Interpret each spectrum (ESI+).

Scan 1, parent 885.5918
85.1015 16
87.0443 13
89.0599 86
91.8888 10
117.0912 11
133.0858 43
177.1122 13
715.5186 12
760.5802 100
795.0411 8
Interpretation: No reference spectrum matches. No formula scored well. Fragments with one fitting formula: 117.0912 C6H13O2+, 89.0599 C4H9O2+, 87.0443 C4H7O2+, 85.1015 C6H13+. tR 6.2 min.

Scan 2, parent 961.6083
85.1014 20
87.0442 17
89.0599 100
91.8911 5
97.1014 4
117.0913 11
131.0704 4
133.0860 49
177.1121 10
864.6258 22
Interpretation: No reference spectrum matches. No formula scored well. Fragments with one fitting formula: 117.0913 C6H13O2+, 89.0599 C4H9O2+, 87.0442 C4H7O2+, 85.1014 C6H13+. tR 6.2 min.

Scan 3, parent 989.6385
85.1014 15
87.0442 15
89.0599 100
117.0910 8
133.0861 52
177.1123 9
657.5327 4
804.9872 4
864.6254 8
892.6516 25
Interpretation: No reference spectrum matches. No formula scored well. Fragments with one fitting formula: 117.0910 C6H13O2+, 89.0599 C4H9O2+, 87.0442 C4H7O2+, 85.1014 C6H13+. tR 6.2 min.

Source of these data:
Acquired on: Q Exactive
Study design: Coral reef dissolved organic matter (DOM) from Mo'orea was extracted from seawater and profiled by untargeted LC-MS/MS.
Run type: blank
Method: Q Exactive LC-MS/MS, PPL extract
Title: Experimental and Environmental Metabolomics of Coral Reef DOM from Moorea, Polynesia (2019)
